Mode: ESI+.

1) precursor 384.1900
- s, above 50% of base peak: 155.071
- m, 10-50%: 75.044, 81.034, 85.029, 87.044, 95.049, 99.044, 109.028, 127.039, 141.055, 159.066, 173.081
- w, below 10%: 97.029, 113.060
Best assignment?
Low-mass fragments fit 155.071 C8H11O3+, 141.055 C7H9O3+, 99.044 C5H7O2+. tR 5.7 min.

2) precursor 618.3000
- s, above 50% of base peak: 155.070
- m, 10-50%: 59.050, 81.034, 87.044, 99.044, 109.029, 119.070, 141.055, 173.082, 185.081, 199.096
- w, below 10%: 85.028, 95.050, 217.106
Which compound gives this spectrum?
Low-mass fragments fit 155.070 C8H11O3+, 141.055 C7H9O3+, 59.050 C3H7O+. tR 5.2 min.

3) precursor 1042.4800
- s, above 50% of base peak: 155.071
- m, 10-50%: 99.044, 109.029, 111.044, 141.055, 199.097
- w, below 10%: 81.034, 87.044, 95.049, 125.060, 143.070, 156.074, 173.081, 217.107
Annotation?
Low-mass fragments fit 155.071 C8H11O3+, 141.055 C7H9O3+, 99.044 C5H7O2+. tR 5.2 min.

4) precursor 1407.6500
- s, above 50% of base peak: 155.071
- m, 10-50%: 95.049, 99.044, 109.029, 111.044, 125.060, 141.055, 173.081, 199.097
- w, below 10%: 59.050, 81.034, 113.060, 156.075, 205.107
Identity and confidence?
Low-mass fragments fit 155.071 C8H11O3+, 141.055 C7H9O3+, 99.044 C5H7O2+. tR 5.4 min.

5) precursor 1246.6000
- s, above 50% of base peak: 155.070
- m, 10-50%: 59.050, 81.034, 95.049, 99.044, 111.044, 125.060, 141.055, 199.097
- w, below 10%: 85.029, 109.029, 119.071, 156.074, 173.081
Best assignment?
Low-mass fragments fit 155.070 C8H11O3+, 141.055 C7H9O3+, 99.044 C5H7O2+. tR 5.9 min.

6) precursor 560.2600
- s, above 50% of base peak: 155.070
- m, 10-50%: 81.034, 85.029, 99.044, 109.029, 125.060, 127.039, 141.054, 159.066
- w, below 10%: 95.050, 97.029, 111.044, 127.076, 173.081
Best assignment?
Tentative formulas, best first: C28H38N3O9+ 0.35. Low-mass fragments fit 155.070 C8H11O3+, 141.054 C7H9O3+, 99.044 C5H7O2+. tR 5.3 min.

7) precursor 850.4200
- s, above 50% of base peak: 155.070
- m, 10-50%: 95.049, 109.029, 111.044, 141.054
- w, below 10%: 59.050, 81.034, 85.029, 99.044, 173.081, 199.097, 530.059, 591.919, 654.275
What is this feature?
Low-mass fragments fit 155.070 C8H11O3+, 141.054 C7H9O3+, 109.029 C6H5O2+. tR 5.7 min.

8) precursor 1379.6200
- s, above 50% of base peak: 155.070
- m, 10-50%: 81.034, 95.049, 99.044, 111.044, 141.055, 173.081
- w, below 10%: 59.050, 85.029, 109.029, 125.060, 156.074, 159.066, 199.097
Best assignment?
Low-mass fragments fit 155.070 C8H11O3+, 141.055 C7H9O3+, 99.044 C5H7O2+. tR 5.4 min.

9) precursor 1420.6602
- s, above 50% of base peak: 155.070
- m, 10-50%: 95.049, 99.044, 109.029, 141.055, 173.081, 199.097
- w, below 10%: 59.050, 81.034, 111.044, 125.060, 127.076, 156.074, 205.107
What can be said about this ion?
Low-mass fragments fit 155.070 C8H11O3+, 141.055 C7H9O3+, 99.044 C5H7O2+. tR 5.7 min.

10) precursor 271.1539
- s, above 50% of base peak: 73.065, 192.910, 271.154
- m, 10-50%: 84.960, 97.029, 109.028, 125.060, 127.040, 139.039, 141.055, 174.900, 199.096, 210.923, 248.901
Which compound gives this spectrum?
Tentative composition C14H23O5+. The call may need more than this one scan. tR 5.7 min.

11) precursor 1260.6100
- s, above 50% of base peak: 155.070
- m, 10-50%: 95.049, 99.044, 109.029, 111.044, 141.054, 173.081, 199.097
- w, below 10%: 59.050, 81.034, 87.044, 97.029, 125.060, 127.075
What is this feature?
Low-mass fragments fit 155.070 C8H11O3+, 141.054 C7H9O3+, 99.044 C5H7O2+. tR 5.5 min.

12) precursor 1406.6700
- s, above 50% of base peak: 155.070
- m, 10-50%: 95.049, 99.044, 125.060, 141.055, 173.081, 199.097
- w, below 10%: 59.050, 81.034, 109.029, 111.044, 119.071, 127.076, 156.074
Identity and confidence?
Low-mass fragments fit 155.070 C8H11O3+, 141.055 C7H9O3+, 99.044 C5H7O2+. tR 5.9 min.

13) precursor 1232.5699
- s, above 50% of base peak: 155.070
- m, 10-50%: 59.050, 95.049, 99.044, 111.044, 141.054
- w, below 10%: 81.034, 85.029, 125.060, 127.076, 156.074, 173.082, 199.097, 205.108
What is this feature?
Low-mass fragments fit 155.070 C8H11O3+, 141.054 C7H9O3+, 99.044 C5H7O2+. tR 5.1 min.

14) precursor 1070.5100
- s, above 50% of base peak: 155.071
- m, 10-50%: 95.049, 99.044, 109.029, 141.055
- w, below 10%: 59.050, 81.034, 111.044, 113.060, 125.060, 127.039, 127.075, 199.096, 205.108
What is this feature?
Low-mass fragments fit 155.071 C8H11O3+, 141.055 C7H9O3+, 99.044 C5H7O2+. tR 5.5 min.

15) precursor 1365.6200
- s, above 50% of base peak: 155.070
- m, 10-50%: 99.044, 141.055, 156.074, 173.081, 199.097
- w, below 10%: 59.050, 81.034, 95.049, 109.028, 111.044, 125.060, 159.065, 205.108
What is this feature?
Low-mass fragments fit 155.070 C8H11O3+, 141.055 C7H9O3+, 99.044 C5H7O2+. tR 5.7 min.

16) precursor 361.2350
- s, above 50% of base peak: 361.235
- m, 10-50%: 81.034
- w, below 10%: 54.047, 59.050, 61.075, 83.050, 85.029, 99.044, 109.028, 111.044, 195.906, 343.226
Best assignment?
Tentative composition C20H34NaO4+. tR 5.8 min.

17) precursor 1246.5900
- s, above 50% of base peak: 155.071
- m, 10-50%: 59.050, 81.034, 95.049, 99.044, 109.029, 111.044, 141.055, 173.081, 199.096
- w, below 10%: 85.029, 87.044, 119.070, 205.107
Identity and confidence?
Low-mass fragments fit 155.071 C8H11O3+, 141.055 C7H9O3+, 99.044 C5H7O2+. tR 5.3 min.

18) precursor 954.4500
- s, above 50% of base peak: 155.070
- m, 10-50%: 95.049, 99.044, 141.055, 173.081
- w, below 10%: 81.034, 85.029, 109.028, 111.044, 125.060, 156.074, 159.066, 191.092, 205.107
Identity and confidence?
Low-mass fragments fit 155.070 C8H11O3+, 141.055 C7H9O3+, 99.044 C5H7O2+. tR 5.4 min.

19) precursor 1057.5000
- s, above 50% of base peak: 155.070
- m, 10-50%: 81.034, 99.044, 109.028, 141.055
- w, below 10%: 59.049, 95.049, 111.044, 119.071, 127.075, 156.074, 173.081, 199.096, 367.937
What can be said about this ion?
Low-mass fragments fit 155.070 C8H11O3+, 141.055 C7H9O3+, 99.044 C5H7O2+. tR 5.3 min.

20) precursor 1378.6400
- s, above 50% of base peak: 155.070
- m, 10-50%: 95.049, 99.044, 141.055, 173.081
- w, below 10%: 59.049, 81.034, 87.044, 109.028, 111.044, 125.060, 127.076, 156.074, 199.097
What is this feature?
Low-mass fragments fit 155.070 C8H11O3+, 141.055 C7H9O3+, 99.044 C5H7O2+. tR 5.4 min.

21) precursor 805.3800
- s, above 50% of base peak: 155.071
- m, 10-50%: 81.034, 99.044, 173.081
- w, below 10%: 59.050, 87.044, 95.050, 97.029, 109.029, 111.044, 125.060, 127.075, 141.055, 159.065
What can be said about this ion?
Low-mass fragments fit 173.081 C8H13O4+, 155.071 C8H11O3+, 99.044 C5H7O2+. tR 5.2 min.

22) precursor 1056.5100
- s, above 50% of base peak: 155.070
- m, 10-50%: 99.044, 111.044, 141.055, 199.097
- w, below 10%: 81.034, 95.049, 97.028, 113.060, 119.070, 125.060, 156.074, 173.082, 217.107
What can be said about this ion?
Low-mass fragments fit 155.070 C8H11O3+, 141.055 C7H9O3+, 111.044 C6H7O2+. tR 5.9 min.

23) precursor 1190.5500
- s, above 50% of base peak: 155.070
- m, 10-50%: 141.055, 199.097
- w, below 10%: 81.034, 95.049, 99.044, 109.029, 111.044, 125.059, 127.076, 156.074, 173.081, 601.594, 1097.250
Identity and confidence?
Low-mass fragments fit 155.070 C8H11O3+, 141.055 C7H9O3+, 99.044 C5H7O2+. tR 5.8 min.

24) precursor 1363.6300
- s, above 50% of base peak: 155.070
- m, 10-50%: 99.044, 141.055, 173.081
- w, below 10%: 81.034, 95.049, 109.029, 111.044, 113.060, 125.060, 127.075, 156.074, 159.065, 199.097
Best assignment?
Low-mass fragments fit 173.081 C8H13O4+, 155.070 C8H11O3+, 141.055 C7H9O3+. tR 5.1 min.

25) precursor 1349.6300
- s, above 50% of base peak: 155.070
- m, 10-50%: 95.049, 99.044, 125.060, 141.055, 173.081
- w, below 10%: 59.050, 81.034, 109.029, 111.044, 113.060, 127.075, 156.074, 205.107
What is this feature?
Low-mass fragments fit 155.070 C8H11O3+, 141.055 C7H9O3+, 99.044 C5H7O2+. tR 5.9 min.

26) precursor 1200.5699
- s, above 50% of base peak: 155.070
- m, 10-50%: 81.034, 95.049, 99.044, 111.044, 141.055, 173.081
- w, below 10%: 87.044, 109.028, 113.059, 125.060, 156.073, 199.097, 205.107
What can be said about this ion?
Low-mass fragments fit 155.070 C8H11O3+, 99.044 C5H7O2+, 95.049 C6H7O+. tR 5.6 min.

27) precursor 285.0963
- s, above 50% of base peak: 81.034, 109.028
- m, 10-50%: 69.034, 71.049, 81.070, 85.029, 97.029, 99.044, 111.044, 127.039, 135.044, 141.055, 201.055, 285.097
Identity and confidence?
Tentative composition C13H17O7+. tR 5.4 min.

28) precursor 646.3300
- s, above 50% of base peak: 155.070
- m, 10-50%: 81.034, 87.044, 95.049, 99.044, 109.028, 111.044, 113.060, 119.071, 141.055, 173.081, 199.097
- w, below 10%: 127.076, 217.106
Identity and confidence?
Fragment formulas: 155.070 C8H11O3+, 141.055 C7H9O3+. Tentative composition C27H52NO16+. tR 5.1 min.

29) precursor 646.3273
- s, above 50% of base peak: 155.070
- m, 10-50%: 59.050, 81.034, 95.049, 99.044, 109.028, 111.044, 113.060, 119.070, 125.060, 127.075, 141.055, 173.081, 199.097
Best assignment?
Fragments: 155.070 C8H11O3+, 99.044 C5H7O2+, 95.049 C6H7O+. Tentative composition C27H52NO16+. tR 5.6 min.

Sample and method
Species: Homo sapiens
MS platform: Q Exactive
Study design: Untargeted LC-MS/MS of saliva from adults with a range of depressive symptoms, lean to obese, to link the oral microbiome and metabolome with obesity, depressive symptoms and inflammation. Saliva was collected at five times across one day. Water blanks and standard mixes were run alongside.
Material: saliva
Extract: 80% methanol
Time: waking
Dataset: SEED - Saliva Dataset
Keywords: saliva, human, SEED
